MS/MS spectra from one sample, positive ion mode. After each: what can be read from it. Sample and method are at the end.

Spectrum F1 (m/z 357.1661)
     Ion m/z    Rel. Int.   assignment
     70.0660           68     C4H8N+
     86.0973           64    C5H12N+
    116.0711           26  C5H10NO2+
    154.0866          100  C8H12NO2+
    198.0760           30  C9H12NO4+
    224.1288           44 C12H18NO3+
    226.0714           32 C10H12NO5+
    310.1654           42
    339.1321           29 C16H21NO7+•
    340.1774           95
Call: Best ion formula, uncertain: C16H25N2O7+. A better scan would help confirm this. Retention 8.2 min.

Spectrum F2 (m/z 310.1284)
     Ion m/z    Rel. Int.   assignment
     70.0659           18     C4H8N+
     81.0343           20     C5H5O+
     86.0973           14    C5H12N+
    139.0758            9   C8H11O2+
    154.0868           16  C8H12NO2+
    177.0553           56   C10H9O3+
    178.0588          100
    265.1545           11
    292.1186           12 C15H18NO5+ loss of H2O
    292.1552           16
Call: C15H20NO6+; most likely C15H19NO6 as [M+H]+. No structure assigned. Retention 8.2 min.

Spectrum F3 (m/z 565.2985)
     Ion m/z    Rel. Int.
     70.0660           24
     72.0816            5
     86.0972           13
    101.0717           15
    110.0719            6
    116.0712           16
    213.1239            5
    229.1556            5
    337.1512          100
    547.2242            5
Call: Small ions: 116.0712 C5H10NO2+, 110.0719 C5H8N3+, 101.0717 C4H9N2O+, 86.0972 C5H12N+, 72.0816 C4H10N+. No confident formula. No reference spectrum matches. Retention 8.2 min.

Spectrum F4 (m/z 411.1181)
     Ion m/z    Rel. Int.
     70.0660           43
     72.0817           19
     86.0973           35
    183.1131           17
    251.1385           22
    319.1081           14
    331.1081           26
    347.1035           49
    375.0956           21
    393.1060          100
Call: Neutral losses: CH2O2 + H2O to 347.1035. Small ions: 86.0973 C5H12N+, 70.0660 C4H8N+. Possible markers: 86.0973 (leucine or isoleucine immonium), 70.0660 (proline immonium). No confident formula. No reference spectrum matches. Retention 8.2 min.

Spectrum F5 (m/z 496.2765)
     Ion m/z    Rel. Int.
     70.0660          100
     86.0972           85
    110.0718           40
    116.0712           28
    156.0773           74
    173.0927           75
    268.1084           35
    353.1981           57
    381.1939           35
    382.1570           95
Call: Small ions: 173.0927 C7H13N2O3+, 156.0773 C6H10N3O2+, 116.0712 C5H10NO2+, 110.0718 C5H8N3+, 86.0972 C5H12N+, 70.0660 C4H8N+. Possible markers: 110.0718 (histidine immonium), 86.0972 (leucine or isoleucine immonium), 70.0660 (proline immonium). No confident formula. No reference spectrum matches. Retention 8.2 min.

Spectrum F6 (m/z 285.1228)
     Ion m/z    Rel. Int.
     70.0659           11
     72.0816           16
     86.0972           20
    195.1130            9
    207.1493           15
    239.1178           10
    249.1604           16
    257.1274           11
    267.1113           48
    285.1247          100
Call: Best ion formula, uncertain: C16H17N2O3+. May be an in-source fragment. Retention 8.2 min.

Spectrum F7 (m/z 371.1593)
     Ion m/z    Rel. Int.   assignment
     70.0659           13     C4H8N+
     85.0292            9    C4H5O2+
     86.0971           15    C5H12N+
    225.1242           15 C11H17N2O3+
    230.1406            9
    254.1041            9 C12H16NO5+
    272.1135           13
    276.1235           12 C15H18NO4+ loss of C5H5NO
    353.1724           15
    371.1637          100  precursor
Call: Best ion formula, uncertain: C20H23N2O5+. Retention 8.2 min.

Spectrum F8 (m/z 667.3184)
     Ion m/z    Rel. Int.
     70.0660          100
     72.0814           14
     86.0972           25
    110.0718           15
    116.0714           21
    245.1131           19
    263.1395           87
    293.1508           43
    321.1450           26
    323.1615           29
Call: Small ions: 116.0714 C5H10NO2+, 110.0718 C5H8N3+, 86.0972 C5H12N+, 72.0814 C4H10N+, 70.0660 C4H8N+. Possible markers: 86.0972 (leucine or isoleucine immonium), 70.0660 (proline immonium). Ranked ion formulas (unconfirmed): C31H47N4O12+ (score 0.08, explains 95%). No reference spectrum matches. Retention 8.2 min.

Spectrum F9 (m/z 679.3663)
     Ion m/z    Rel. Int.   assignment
     70.0660           62     C4H8N+
     72.0817           10    C4H10N+
     81.0341            6     C5H5O+
     84.0447            7    C4H6NO+
     86.0973           18    C5H12N+
    110.0719           10    C5H8N3+
    116.0712          100  C5H10NO2+
    120.0814            6    C8H10N+
    197.1286           12 C10H17N2O2+
    227.1034            5 C10H15N2O4+
Call: Best ion formula, uncertain: C32H51N6O10+. Retention 8.2 min.

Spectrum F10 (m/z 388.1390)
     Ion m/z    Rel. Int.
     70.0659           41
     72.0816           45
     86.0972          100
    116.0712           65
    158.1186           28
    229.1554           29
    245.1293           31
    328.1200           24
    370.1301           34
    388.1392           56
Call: Neutral losses: H2O to 370.1301, C2H4O2 to 328.1200. Small ions: 158.1186 C8H16NO2+, 116.0712 C5H10NO2+, 86.0972 C5H12N+, 72.0816 C4H10N+, 70.0659 C4H8N+. Possible markers: 86.0972 (leucine or isoleucine immonium), 70.0659 (proline immonium). No confident formula. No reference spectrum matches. Retention 8.2 min.

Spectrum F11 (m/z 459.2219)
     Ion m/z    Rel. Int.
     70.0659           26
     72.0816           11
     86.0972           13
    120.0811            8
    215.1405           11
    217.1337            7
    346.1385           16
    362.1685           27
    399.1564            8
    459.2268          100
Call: Small ions: 120.0811 C8H10N+, 86.0972 C5H12N+, 72.0816 C4H10N+, 70.0659 C4H8N+. Possible markers: 120.0811 (phenylalanine immonium), 86.0972 (leucine or isoleucine immonium), 70.0659 (proline immonium). No confident formula. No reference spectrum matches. Retention 8.2 min.

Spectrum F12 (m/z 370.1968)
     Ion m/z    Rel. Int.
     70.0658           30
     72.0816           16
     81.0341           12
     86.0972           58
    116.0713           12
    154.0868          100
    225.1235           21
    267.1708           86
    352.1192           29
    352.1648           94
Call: Small ions: 154.0868 C8H12NO2+, 116.0713 C5H10NO2+, 86.0972 C5H12N+, 81.0341 C5H5O+, 72.0816 C4H10N+, 70.0658 C4H8N+. Possible markers: 86.0972 (leucine or isoleucine immonium), 70.0658 (proline immonium). Ranked ion formulas (unconfirmed): C17H28N3O6+ (score 0.47, explains 74%). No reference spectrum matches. Retention 8.2 min.

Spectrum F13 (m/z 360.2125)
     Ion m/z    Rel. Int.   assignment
     70.0660           33     C4H8N+
     72.0816           12    C4H10N+
     86.0972           59    C5H12N+
    144.1023           37  C7H14NO2+
    168.0660          100  C8H10NO3+
    196.0612            7  C9H10NO4+
    201.1239           60 C9H17N2O3+
    217.1345            9 C13H17N2O+
    263.1396           28 C14H19N2O3+ loss of C2H11NO3
    315.1346           30
Call: Best ion formula, uncertain: C16H30N3O6+. Retention 8.2 min.
Ranked candidates for C16H29N3O6 [M+H]+: Leu-Asp-Leu, CC(C)CC(N)C(=O)NC(CC(=O)O)C(=O)NC(CC(C)C)C(=O)O 16%; Asp-Ile-Leu, CCC(C)C(NC(=O)C(N)CC(=O)O)C(=O)NC(CC(C)C)C(=O)O 8%; Leu-Asp-Ile, CCC(C)C(NC(=O)C(CC(=O)O)NC(=O)C(N)CC(C)C)C(=O)O 8%; Ile-Asp-Ile, CCC(C)C(N)C(=O)NC(CC(=O)O)C(=O)NC(C(=O)O)C(C)CC 7%; Ile-Asp-Leu, CCC(C)C(N)C(=O)NC(CC(=O)O)C(=O)NC(CC(C)C)C(=O)O 4%; other 57%

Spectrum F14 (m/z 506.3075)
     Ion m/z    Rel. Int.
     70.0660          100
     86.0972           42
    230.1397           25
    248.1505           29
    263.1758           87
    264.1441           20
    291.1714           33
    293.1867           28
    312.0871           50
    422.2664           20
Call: Small ions: 86.0972 C5H12N+, 70.0660 C4H8N+. Possible markers: 86.0972 (leucine or isoleucine immonium), 70.0660 (proline immonium). No confident formula. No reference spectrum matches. Retention 8.2 min.

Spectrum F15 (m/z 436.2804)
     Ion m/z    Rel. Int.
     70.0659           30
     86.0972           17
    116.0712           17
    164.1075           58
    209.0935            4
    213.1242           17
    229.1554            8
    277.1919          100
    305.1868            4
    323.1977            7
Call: Ranked ion formulas (unconfirmed): C23H38N3O5+ (score 0.71, explains 94%). Top candidate: [M+H]+ of C23H37N3O5. If C23H38N3O5+: peaks explained: 323.1977 C17H27N2O4+, 305.1868 C17H25N2O3+, 277.1919 C16H25N2O2+, 229.1554 C11H21N2O3+, 213.1242 C10H17N2O3+, 209.0935 C10H13N2O3+, 164.1075 C10H14NO+, 116.0712 C5H10NO2+, 86.0972 C5H12N+, 70.0659 C4H8N+. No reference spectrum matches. Retention 8.2 min.

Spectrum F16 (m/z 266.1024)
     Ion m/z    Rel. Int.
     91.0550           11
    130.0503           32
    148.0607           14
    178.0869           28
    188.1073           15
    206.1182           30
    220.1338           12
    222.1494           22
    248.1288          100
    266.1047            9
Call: Composition C13H16NO5+; not identified further. Retention 8.2 min.

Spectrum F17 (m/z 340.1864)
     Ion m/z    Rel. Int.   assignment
     70.0660           14     C4H8N+
     86.0972            9    C5H12N+
    116.0711          100  C5H10NO2+
    197.1290           26 C10H17N2O2+
Call: Tentatively CCC(C)C(NC(=O)C1CCC(=O)N1)C(=O)N1CCCC1C(=O)O or a related isomer (C16H25N3O5, [M+H]+). Retention 8.2 min.
Ranked candidates for C16H25N3O5 [M+H]+: CCC(C)C(NC(=O)C1CCC(=O)N1)C(=O)N1CCCC1C(=O)O 60%; CC(C)CC(NC(=O)C1CCC(=O)N1)C(=O)N1CCCC1C(=O)O 11%; other 29%

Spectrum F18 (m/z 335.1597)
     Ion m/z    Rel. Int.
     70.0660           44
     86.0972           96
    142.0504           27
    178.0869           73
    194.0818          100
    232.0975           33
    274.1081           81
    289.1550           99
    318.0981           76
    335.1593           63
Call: Neutral losses: CH2O2 to 289.1550. Small ions: 142.0504 C6H8NO3+, 86.0972 C5H12N+, 70.0660 C4H8N+. Possible markers: 86.0972 (leucine or isoleucine immonium), 70.0660 (proline immonium). No confident formula. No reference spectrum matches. Retention 8.2 min.

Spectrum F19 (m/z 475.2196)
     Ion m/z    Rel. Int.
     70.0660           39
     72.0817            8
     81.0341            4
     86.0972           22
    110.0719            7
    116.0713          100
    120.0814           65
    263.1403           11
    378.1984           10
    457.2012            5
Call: Small ions: 120.0814 C8H10N+, 116.0713 C5H10NO2+, 110.0719 C5H8N3+, 86.0972 C5H12N+, 70.0660 C4H8N+. Possible markers: 120.0814 (phenylalanine immonium), 86.0972 (leucine or isoleucine immonium), 70.0660 (proline immonium). No confident formula. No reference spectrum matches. Retention 8.2 min.

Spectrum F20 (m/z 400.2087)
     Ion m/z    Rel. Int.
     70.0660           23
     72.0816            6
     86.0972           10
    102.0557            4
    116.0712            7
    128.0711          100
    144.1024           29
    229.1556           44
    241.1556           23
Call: Small ions: 144.1024 C7H14NO2+, 128.0711 C6H10NO2+, 116.0712 C5H10NO2+, 86.0972 C5H12N+, 72.0816 C4H10N+, 70.0660 C4H8N+. Possible markers: 70.0660 (proline immonium). No confident formula. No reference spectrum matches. Retention 8.2 min.

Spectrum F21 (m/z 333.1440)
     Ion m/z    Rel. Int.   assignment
     70.0659           18     C4H8N+
     86.0971           15    C5H12N+
    121.0288           12    C7H5O2+
    202.1084           12  C9H16NO4+
    213.1239           15 C10H17N2O3+
    216.1240           12
    287.1414           12
    297.0884           17
    315.1362           18 C17H19N2O4+ loss of H2O
    333.1448          100  precursor
Call: C17H21N2O5+; most likely C17H20N2O5 as [M+H]+. No structure assigned. A better scan would help confirm this. Retention 8.2 min.

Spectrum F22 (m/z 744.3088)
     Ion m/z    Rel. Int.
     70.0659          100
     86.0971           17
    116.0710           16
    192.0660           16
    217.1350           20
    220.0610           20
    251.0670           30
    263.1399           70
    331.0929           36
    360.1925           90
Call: Small ions: 116.0710 C5H10NO2+, 86.0971 C5H12N+, 70.0659 C4H8N+. Possible markers: 86.0971 (leucine or isoleucine immonium), 70.0659 (proline immonium). No confident formula. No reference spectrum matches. Retention 8.2 min.

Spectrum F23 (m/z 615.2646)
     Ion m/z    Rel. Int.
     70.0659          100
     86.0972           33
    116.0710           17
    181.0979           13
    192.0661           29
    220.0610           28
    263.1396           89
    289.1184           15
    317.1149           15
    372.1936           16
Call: Small ions: 116.0710 C5H10NO2+, 86.0972 C5H12N+, 70.0659 C4H8N+. Possible markers: 86.0972 (leucine or isoleucine immonium), 70.0659 (proline immonium). No confident formula. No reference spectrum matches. Retention 8.2 min.

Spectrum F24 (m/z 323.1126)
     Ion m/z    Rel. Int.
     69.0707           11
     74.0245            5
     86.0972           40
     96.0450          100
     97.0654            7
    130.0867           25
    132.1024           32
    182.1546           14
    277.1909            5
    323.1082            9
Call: Small ions: 132.1024 C6H14NO2+, 130.0867 C6H12NO2+, 97.0654 C6H9O+, 96.0450 C5H6NO+, 86.0972 C5H12N+, 69.0707 C5H9+. Possible markers: 86.0972 (leucine or isoleucine immonium). No confident formula. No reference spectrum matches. Retention 8.2 min.

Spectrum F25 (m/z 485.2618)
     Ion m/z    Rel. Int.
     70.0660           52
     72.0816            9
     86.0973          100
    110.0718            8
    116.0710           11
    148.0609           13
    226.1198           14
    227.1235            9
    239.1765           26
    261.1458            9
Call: Small ions: 148.0609 C5H10NO4+, 116.0710 C5H10NO2+, 110.0718 C5H8N3+, 86.0973 C5H12N+, 72.0816 C4H10N+, 70.0660 C4H8N+. Possible markers: 86.0973 (leucine or isoleucine immonium), 70.0660 (proline immonium). No confident formula. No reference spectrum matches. Retention 8.2 min.

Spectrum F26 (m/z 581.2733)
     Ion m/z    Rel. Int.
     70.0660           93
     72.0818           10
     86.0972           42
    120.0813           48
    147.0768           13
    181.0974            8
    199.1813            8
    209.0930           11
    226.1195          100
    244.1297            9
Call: Small ions: 147.0768 C5H11N2O3+, 120.0813 C8H10N+, 86.0972 C5H12N+, 70.0660 C4H8N+. Possible markers: 120.0813 (phenylalanine immonium), 86.0972 (leucine or isoleucine immonium), 70.0660 (proline immonium). No confident formula. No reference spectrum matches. Retention 8.2 min.

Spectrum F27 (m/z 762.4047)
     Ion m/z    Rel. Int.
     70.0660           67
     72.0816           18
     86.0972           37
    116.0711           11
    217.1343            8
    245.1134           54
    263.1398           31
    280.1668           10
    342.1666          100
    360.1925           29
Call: Small ions: 116.0711 C5H10NO2+, 86.0972 C5H12N+, 72.0816 C4H10N+, 70.0660 C4H8N+. Possible markers: 86.0972 (leucine or isoleucine immonium), 70.0660 (proline immonium). No confident formula. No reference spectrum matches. Retention 8.2 min.

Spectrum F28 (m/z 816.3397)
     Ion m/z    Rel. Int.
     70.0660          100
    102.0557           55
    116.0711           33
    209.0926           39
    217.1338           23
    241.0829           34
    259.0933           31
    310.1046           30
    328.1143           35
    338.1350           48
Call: Small ions: 116.0711 C5H10NO2+, 102.0557 C4H8NO2+, 70.0660 C4H8N+. Possible markers: 70.0660 (proline immonium). No confident formula. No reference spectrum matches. Retention 8.2 min.

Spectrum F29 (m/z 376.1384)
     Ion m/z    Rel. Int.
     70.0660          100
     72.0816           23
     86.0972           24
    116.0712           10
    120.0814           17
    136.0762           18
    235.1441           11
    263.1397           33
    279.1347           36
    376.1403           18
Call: Small ions: 136.0762 C8H10NO+, 120.0814 C8H10N+, 116.0712 C5H10NO2+, 86.0972 C5H12N+, 72.0816 C4H10N+, 70.0660 C4H8N+. Possible markers: 136.0762 (tyrosine immonium), 120.0814 (phenylalanine immonium), 86.0972 (leucine or isoleucine immonium). No confident formula. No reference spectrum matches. Retention 8.2 min.

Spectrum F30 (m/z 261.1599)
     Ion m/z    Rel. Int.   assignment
     68.0502            8     C4H6N+
     70.0660           27     C4H8N+
     86.0972           34    C5H12N+
    120.0815           27    C8H10N+
    136.0762           22   C8H10NO+
    147.0919            7   C9H11N2+
    202.0866            7 C12H12NO2+ loss of C3H9N
    215.1189           19 C13H15N2O+ loss of C2H6O
    216.1028            8 C13H14NO2+ loss of C2H7N
    261.1600          100  precursor
Call: Best ion formula, uncertain: C15H21N2O2+. Retention 8.2 min.

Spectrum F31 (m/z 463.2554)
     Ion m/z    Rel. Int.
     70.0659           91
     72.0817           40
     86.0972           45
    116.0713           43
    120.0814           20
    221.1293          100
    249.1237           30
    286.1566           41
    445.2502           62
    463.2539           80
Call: Small ions: 120.0814 C8H10N+, 116.0713 C5H10NO2+, 86.0972 C5H12N+, 70.0659 C4H8N+. Possible markers: 120.0814 (phenylalanine immonium), 86.0972 (leucine or isoleucine immonium), 70.0659 (proline immonium). No confident formula. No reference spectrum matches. Retention 8.2 min.

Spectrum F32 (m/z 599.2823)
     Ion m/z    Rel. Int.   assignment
     70.0660           92     C4H8N+
    116.0713           14  C5H10NO2+
    217.1344          100 C13H17N2O+
    240.0988           19 C10H14N3O4+
    245.1296           34 C14H17N2O2+
    263.1400           23 C14H19N2O3+
    309.1569            8
    310.1196            8 C17H16N3O3+
    337.1515           17 C15H21N4O5+
    360.1927           22 C19H26N3O4+
Call: Best ion formula, uncertain: C29H39N6O8+. Retention 8.2 min.

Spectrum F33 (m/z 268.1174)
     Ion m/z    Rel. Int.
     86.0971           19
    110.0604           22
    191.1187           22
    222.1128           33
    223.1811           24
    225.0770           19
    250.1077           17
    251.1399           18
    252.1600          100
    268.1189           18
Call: C13H18NO5+; most likely C13H17NO5 as [M+H]+. No structure assigned. Retention 8.3 min.

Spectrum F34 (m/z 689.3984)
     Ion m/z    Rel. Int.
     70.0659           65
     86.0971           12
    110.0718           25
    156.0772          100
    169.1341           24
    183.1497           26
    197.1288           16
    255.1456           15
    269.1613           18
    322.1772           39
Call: Small ions: 169.1341 C9H17N2O+, 156.0772 C6H10N3O2+, 110.0718 C5H8N3+, 86.0971 C5H12N+, 70.0659 C4H8N+. Possible markers: 110.0718 (histidine immonium), 70.0659 (proline immonium). No confident formula. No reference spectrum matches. Retention 8.3 min.

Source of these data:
Source given for the study: cereal vinegar sediment (food)
MS platform: Q Exactive HF-X
Study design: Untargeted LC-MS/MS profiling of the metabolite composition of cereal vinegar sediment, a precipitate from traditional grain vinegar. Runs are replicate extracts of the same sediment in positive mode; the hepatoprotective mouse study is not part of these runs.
Material: cereal vinegar sediment
Extract: 80% methanol
Method: positive mode, HSS T3, Q Exactive HF-X
Study: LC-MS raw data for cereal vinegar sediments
